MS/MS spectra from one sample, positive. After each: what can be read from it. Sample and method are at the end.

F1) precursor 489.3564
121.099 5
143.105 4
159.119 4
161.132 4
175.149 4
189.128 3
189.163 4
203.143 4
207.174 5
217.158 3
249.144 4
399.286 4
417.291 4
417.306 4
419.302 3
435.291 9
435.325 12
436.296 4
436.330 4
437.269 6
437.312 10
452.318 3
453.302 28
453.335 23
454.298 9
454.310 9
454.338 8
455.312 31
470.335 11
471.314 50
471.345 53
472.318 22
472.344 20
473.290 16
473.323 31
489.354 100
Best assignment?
Ion formula probably C30H49O5+. This scan alone may not settle the call. Retention time: 211 s.

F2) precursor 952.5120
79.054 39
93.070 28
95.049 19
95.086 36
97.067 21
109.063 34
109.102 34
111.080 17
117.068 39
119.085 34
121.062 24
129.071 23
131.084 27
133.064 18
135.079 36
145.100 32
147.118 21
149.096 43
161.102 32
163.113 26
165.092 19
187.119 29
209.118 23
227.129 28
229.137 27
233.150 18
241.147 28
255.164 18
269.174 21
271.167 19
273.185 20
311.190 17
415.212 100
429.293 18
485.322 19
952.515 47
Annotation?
Ion formula probably C45H78NO20+. This scan alone may not settle the call. Retention time: 223 s.

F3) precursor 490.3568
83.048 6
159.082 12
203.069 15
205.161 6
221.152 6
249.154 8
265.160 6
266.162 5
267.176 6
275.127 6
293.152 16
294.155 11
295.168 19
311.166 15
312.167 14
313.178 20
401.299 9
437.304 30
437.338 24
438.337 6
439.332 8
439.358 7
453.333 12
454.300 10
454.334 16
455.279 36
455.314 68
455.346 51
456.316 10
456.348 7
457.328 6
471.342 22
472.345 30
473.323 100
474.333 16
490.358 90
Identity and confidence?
Mass differences fit H2O to 472.345, 2 H2O to 454.334. No formula scored well. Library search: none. Retention time: 250 s.

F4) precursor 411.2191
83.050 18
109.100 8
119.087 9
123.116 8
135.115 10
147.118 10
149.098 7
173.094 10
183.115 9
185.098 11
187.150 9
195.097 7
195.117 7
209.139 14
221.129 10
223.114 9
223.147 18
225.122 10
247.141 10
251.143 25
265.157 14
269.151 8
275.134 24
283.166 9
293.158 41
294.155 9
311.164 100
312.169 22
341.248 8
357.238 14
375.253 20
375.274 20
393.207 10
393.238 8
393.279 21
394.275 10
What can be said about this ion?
Ion formula probably C25H31O5+. Retention time: 254 s.

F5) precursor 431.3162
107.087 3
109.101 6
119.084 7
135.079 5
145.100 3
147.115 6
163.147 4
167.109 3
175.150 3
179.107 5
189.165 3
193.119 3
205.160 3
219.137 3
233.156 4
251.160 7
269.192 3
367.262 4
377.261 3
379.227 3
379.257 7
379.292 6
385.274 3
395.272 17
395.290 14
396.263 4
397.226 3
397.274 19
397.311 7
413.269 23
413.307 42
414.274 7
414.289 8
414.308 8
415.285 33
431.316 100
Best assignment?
Ion formula probably C27H43O4+. Retention time: 269 s.

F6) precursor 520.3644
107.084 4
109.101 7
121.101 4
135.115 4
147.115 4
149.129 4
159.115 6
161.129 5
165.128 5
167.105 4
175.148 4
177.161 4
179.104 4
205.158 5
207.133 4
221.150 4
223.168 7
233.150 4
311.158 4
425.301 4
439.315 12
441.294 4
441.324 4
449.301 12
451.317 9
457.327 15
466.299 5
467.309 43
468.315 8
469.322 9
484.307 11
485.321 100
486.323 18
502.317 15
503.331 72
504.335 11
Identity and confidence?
Ion formula probably C30H50NO6+. This ion alone may not settle the call. Retention time: 310 s.

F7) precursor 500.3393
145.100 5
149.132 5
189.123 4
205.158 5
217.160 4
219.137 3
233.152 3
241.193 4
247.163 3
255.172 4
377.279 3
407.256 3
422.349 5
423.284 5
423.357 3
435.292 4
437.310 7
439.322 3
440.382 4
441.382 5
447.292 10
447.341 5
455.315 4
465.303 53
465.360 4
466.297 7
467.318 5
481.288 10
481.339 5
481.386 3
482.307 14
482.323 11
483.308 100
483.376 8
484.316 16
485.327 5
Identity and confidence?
Fragments with one fitting formula: 145.100 C11H13+. Tentative formulas, best first: C30H46NO5+ (59% of fragment height). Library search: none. Retention time: 353 s.

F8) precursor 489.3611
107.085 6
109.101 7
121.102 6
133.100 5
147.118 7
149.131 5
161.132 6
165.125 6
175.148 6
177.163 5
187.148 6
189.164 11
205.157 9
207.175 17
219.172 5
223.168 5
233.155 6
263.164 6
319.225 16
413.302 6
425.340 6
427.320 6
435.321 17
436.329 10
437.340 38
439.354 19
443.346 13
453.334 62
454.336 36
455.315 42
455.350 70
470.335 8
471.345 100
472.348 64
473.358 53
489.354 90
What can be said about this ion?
Ion formula C30H49O5+; adduct and structure open. Retention time: 387 s.

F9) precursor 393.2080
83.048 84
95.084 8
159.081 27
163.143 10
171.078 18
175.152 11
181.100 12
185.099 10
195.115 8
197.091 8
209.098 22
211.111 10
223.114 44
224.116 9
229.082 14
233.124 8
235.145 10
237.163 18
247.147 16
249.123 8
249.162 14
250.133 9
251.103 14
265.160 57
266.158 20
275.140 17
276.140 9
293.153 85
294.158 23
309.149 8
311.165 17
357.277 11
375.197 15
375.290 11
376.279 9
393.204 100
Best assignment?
Ion formula probably C25H29O4+. (p = 0.85). Retention time: 417 s.
Peak assignments: 83.048 C5H7O+ | 159.081 C11H11O+ | 181.100 C14H13+ | 211.111 C15H15O+ loss of C10H14O3 | 237.163 C18H21+ loss of C7H8O4 | 247.147 C19H19+ loss of C6H10O4 | 249.162 C19H21+ loss of C6H8O4 | 265.160 C19H21O+ loss of C6H8O3 | 293.153 C20H21O2+ loss of C5H8O2 | 309.149 C20H21O3+ loss of C5H8O | 311.165 C20H23O3+ loss of C5H6O | 375.197 C25H27O3+ loss of H2O | 393.204 precursor

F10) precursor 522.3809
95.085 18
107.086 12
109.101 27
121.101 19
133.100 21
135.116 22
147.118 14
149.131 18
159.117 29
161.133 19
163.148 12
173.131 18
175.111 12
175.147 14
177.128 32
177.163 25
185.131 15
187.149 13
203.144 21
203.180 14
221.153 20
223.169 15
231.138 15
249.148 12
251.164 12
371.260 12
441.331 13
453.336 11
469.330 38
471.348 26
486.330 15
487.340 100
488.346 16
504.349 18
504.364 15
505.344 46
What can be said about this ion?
Ion formula probably C30H52NO6+. (p = 0.85). Retention time: 437 s.
Peak assignments: 95.085 C7H11+ | 107.086 C8H11+ | 109.101 C8H13+ | 159.117 C12H15+ | 177.128 C12H17O+ | 177.163 C13H21+ | 187.149 C14H19+ | 221.153 C14H21O2+ | 223.169 C14H23O2+ | 231.138 C15H19O2+ | 249.148 C15H21O3+ | 251.164 C15H23O3+ | 469.330 C30H45O4+ loss of 2 H2O + NH3 | 487.340 C30H47O5+ loss of H2O + NH3

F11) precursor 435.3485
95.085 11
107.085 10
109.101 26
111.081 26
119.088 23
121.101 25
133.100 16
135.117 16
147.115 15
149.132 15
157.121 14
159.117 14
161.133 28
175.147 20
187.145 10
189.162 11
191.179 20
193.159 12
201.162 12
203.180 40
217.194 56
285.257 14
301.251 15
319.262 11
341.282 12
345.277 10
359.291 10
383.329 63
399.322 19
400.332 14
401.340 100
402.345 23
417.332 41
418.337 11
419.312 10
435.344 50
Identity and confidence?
Tentative formulas, best first: C27H47O4+ (69% of fragment height). Under C27H47O4+: fragment formulas: 345.277 C23H37O2+, 341.282 C24H37O+, 319.262 C21H35O2+, 301.251 C21H33O+, 285.257 C21H33+, 217.194 C16H25+, 193.159 C13H21O+, 159.117 C12H15+, 111.081 C7H11O+, 109.101 C8H13+, 107.085 C8H11+, 95.085 C7H11+. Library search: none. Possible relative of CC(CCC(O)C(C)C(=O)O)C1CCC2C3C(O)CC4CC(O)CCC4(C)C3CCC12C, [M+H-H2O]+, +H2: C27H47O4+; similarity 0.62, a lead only. Retention time: 441 s.

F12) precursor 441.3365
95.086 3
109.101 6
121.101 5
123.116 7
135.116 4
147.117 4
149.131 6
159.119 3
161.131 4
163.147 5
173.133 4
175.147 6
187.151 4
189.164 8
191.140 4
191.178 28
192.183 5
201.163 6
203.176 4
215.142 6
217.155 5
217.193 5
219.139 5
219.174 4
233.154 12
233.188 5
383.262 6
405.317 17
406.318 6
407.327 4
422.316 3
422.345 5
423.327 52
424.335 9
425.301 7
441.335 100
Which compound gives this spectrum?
C29H45O3+; most likely C29H44O3 as [M+H]+. No structure assigned. (p = 0.82). Retention time: 441 s.
Peak assignments: 95.086 C7H11+ | 109.101 C8H13+ | 147.117 C11H15+ | 173.133 C13H17+ | 201.163 C15H21+ | 215.142 C15H19O+ | 219.139 C14H19O2+ | 219.174 C15H23O+ | 233.154 C15H21O2+ | 405.317 C29H41O+ loss of 2 H2O | 423.327 C29H43O2+ loss of H2O | 424.335 C29H44O2+• | 441.335 precursor

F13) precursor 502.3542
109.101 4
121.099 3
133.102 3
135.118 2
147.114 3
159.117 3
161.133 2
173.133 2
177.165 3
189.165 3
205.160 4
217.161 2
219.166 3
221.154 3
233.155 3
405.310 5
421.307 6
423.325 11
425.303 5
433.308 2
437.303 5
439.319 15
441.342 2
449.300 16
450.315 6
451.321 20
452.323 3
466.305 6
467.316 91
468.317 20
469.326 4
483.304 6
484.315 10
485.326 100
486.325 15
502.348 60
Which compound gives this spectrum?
Mass differences fit NH3 to 485.326, H2O + NH3 to 467.316. No formula scored well. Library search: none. Retention time: 449 s.

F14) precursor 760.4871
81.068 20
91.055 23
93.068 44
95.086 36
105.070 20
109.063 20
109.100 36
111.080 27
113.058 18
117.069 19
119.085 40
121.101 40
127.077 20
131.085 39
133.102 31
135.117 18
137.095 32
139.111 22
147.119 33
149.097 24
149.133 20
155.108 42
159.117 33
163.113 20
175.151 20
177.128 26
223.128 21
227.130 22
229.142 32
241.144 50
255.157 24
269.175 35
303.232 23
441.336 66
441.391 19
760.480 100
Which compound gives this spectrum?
Ion formula probably C39H70NO13+. This scan alone may not settle the call. (p = 0.75). Retention time: 491 s.
Peak assignments: 91.055 C7H7+ | 95.086 C7H11+ | 105.070 C8H9+ | 111.080 C7H11O+ | 117.069 C9H9+ | 119.085 C9H11+ | 131.085 C10H11+ | 139.111 C9H15O+ | 149.097 C10H13O+ | 159.117 C12H15+ | 177.128 C12H17O+ | 227.130 C15H17NO+• | 241.144 C13H21O4+ | 269.175 C15H25O4+ | 303.232 C20H31O2+ | 441.391 C27H53O4+ | 760.480 precursor

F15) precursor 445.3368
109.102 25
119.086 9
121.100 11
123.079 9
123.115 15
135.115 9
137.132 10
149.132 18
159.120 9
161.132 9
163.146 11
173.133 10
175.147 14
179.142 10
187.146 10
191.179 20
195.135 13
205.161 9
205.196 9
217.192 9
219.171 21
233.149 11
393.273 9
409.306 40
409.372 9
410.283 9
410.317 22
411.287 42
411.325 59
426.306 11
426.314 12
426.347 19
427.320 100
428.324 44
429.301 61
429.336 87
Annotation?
Fragments with one fitting formula: 173.133 C13H17+, 137.132 C10H17+, 119.086 C9H11+, 109.102 C8H13+. No formula scored well. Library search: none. Retention time: 536 s.

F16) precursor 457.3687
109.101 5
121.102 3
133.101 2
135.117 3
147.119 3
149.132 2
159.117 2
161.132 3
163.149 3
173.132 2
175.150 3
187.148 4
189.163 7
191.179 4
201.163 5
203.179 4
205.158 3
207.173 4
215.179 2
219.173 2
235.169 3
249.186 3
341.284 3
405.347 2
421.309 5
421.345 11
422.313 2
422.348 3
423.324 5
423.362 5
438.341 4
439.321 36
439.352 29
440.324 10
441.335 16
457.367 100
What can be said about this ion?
Ion formula C30H49O3+; adduct and structure open. Retention time: 539 s.

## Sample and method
Source given for the study: eudicotyledons
Acquired on: Maxis II q-TOF
Preparation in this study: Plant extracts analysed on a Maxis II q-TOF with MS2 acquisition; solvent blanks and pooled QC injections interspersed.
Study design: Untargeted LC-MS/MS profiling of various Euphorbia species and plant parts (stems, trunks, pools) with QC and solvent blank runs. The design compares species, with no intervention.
Project: Various plant parts
